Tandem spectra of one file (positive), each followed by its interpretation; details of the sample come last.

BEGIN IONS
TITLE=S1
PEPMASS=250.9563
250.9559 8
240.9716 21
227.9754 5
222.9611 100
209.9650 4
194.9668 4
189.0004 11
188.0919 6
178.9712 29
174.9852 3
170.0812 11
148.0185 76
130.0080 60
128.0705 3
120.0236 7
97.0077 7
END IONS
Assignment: Likely inorganic or metal-containing ion. A better scan would help confirm this. (p = 0.78). tR 0.8 min.

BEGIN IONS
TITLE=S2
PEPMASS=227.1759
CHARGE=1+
227.1758 45 C12H23N2O2+ precursor
210.0760 9
209.1651 31 C12H21N2O+
209.1287 4
209.0931 3
182.0814 5
100.1121 100 C6H14N+
83.0858 5 C6H11+
END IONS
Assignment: Ion C12H23N2O2+, likely [M+H]+ of C12H22N2O2; structure open. (p = 0.81). tR 0.9 min.
Chance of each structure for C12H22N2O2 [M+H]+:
- 1,8-diazacyclotetradecane-2,7-dione, O=C1CCCCC(=O)NCCCCCCN1 (0.47)
- none of these (0.53)

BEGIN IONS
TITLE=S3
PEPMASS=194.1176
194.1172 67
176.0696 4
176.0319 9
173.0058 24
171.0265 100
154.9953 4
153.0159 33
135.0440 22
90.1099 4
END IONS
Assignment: The ion is C11H16NO2+. A better scan would help confirm this. Much of the strong signal is not assigned to this ion. tR 1.1 min.

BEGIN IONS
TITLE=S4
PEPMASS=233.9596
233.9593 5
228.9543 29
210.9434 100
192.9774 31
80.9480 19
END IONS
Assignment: Likely inorganic or metal-containing ion. (p = 0.80). tR 0.6 min.

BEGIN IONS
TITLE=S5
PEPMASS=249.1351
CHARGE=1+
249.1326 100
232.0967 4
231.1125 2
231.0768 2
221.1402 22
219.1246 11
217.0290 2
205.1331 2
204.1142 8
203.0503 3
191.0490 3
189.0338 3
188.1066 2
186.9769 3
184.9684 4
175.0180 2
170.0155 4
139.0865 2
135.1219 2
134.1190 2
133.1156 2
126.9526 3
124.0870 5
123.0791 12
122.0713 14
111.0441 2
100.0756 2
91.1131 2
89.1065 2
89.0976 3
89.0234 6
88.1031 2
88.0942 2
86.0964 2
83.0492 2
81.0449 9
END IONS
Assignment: Mass differences fit CO to 221.1402, CH2O to 219.1246, CH3NO to 204.1142. By mass alone: 139.0865 C7H11N2O+, 124.0870 C6H10N3+, 122.0713 C6H8N3+, 100.0756 C5H10NO+, 89.0234 C3H5O3+, 86.0964 C5H12N+, 83.0492 C5H7O+, 81.0449 C4H5N2+. Formula candidates: C12H17N4O2+ (score 0.08, explains 47%). tR 0.9 min.

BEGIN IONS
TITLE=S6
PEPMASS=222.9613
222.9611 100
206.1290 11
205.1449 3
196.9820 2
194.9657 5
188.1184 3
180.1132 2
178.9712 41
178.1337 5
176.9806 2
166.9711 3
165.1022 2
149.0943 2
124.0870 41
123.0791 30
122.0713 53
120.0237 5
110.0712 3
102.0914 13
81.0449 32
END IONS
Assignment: Mass differences fit CO2 to 178.9712. tR 0.8 min.

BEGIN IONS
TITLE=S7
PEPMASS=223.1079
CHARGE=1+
223.1076 100 C11H15N2O3+ precursor
206.0805 4 C11H12NO3+
205.0974 25 C11H13N2O2+
205.0608 6
199.9970 4
195.0761 2 C9H11N2O3+
187.0504 4
179.1173 4 C10H15N2O+
179.0812 4 C9H11N2O2+
178.9712 8
178.0861 2 C10H12NO2+
177.1026 7 C10H13N2O+
176.9812 5
163.0868 2 C9H11N2O+
161.1074 17 C10H13N2+
161.0706 2 C9H9N2O+
154.0863 5 C8H12NO2+
151.0865 2 C8H11N2O+
136.0759 4 C8H10NO+
134.1189 3
133.1158 3
123.0805 8 C8H11O+
122.0709 2
121.0874 3
120.0842 10
120.0232 2
119.0800 3
101.0595 3 C5H9O2+
91.1133 6
90.1100 5
89.1064 3
89.0977 2
88.0944 2
87.0907 2
76.0945 4
75.0911 6 C3H11N2+
END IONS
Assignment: Ion C11H15N2O3+, likely [M+H]+ of C11H14N2O3; structure open. (p = 0.77). tR 1.1 min.

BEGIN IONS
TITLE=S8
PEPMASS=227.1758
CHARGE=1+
227.1756 50 C12H23N2O2+ precursor
212.9321 26
209.1650 31 C12H21N2O+
208.9547 6
194.9661 4
184.9373 4
148.0187 3
124.0188 3
106.0079 3
100.1121 100 C6H14N+
83.0857 4
END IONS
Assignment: Ion C12H23N2O2+, likely [M+H]+ of C12H22N2O2; structure open. A better scan would help confirm this. (p = 0.71). tR 0.7 min.

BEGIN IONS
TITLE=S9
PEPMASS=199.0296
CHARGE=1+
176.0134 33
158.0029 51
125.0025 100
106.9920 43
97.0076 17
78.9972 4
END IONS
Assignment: Likely calcium adduct ion: CaC8H7N4+. A better scan would help confirm this. (p = 0.70). tR 0.7 min.

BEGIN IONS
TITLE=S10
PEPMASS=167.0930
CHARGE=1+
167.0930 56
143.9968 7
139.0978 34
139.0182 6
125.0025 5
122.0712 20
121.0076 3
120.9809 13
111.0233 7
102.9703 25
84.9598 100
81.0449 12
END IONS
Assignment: Tentative composition C7H11N4O+. Much of the strong signal is not assigned to this ion. tR 0.7 min.

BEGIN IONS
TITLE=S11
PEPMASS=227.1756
227.1755 48 C12H23N2O2+ precursor
209.1650 30 C12H21N2O+
209.0937 5
183.9621 5
128.1077 6 C7H14NO+
127.1043 9
126.1009 7
100.1121 100 C6H14N+
89.0419 12
88.0386 8 C3H6NO2+
83.0856 5 C6H11+
END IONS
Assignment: Ion C12H23N2O2+, likely [M+H]+ of C12H22N2O2; structure open. (p = 0.75). tR 1.0 min.

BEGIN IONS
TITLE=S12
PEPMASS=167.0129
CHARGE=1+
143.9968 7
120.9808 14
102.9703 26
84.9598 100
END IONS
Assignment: Likely inorganic or metal-containing ion. (p = 0.80). tR 0.6 min.

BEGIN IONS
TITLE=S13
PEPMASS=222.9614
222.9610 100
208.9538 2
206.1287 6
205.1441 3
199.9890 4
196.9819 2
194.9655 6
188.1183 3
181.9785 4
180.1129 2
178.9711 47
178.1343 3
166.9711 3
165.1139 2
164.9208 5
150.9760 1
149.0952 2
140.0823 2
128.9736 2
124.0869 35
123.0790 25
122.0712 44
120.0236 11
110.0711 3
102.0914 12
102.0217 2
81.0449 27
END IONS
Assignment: Mass differences fit CO to 194.9655, CO2 to 178.9711. tR 0.8 min.

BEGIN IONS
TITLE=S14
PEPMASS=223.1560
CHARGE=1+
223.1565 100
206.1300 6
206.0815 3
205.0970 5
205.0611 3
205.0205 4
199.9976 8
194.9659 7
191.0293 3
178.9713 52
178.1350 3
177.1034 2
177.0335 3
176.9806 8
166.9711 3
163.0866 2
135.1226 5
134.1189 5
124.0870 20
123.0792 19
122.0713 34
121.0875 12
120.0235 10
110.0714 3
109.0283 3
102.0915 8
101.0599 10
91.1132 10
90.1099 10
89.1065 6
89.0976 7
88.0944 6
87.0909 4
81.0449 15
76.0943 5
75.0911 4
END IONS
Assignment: Tentative composition C11H19N4O+. A better scan would help confirm this. tR 0.9 min.

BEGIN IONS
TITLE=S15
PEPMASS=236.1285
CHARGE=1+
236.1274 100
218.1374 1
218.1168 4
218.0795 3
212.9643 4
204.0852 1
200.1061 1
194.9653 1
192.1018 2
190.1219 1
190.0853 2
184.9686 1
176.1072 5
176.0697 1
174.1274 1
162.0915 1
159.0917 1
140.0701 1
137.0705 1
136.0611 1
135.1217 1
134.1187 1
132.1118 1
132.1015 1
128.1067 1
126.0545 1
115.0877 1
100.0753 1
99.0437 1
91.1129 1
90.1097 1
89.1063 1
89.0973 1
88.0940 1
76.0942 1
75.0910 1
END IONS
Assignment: Tentative composition C13H18NO3+. tR 1.0 min.

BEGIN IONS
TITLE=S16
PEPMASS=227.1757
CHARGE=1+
227.1755 44 C12H23N2O2+ precursor
209.1650 29 C12H21N2O+
148.0185 5
130.0079 3
124.0185 6
106.0079 3
100.1121 100 C6H14N+
83.0857 4 C6H11+
END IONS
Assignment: Ion C12H23N2O2+, likely [M+H]+ of C12H22N2O2; structure open. (p = 0.82). tR 0.8 min.
Chance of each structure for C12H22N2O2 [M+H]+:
- 1,8-diazacyclotetradecane-2,7-dione, O=C1CCCCC(=O)NCCCCCCN1 (0.48)
- none of these (0.52)

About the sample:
Source given for the study: environmental samples
Acquired on: Q Exactive
Material: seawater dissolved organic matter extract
Setting: dark incubation experiment
Extract: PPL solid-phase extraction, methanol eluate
Time: initial
Study: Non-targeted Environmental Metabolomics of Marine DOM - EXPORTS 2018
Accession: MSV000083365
